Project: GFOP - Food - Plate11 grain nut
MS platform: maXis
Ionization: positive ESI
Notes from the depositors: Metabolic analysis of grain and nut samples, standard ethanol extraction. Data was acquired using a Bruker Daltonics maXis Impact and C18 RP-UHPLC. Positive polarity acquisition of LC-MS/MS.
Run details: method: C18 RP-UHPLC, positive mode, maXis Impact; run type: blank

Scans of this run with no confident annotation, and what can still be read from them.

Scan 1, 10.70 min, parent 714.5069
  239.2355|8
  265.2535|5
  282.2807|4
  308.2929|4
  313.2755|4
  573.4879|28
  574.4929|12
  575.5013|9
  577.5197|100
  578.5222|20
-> Tentative composition C39H73NO8P+. Estimated probability 0.85.
Peak assignments: m/z 265.2535 C18H33O+; m/z 573.4879 C37H65O4+; m/z 575.5013 C37H67O4+; m/z 577.5197 C37H69O4+

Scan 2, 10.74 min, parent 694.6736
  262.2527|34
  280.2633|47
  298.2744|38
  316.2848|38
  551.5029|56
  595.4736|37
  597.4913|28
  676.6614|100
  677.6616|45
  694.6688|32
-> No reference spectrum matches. Formula candidates: C44H88NO4+ 0.86. Top candidate: [M+H]+ of C44H87NO4. Assuming C44H88NO4+: fragments: 676.6614 C44H86NO3+, 551.5029 C35H67O4+, 316.2848 C18H38NO3+, 298.2744 C18H36NO2+, 280.2633 C18H34NO+, 262.2527 C18H32N+. Precursor loses H2O to 676.6614.

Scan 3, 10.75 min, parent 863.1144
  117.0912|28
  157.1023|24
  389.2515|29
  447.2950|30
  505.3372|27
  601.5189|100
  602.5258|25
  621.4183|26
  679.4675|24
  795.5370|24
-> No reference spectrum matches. No confident formula. Low-mass fragments fit 117.0912 C6H13O2+.

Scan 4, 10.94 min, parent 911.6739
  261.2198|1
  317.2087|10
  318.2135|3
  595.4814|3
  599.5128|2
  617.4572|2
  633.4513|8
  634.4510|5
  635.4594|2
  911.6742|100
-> Tentative composition C57H92NaO7+.
Peak assignments: m/z 261.2198 C16H30NaO+; m/z 317.2087 C18H30NaO3+; m/z 911.6742 C57H92NaO7+ precursor

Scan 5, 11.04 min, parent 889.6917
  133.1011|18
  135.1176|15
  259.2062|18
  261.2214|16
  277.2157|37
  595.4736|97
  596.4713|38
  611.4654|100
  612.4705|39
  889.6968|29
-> Tentative composition C57H93O7+.
Peak assignments: m/z 133.1011 C10H13+; m/z 135.1176 C10H15+; m/z 259.2062 C18H27O+; m/z 261.2214 C18H29O+; m/z 277.2157 C18H29O2+; m/z 595.4736 C39H63O4+; m/z 611.4654 C39H63O5+; m/z 889.6968 C57H93O7+ precursor
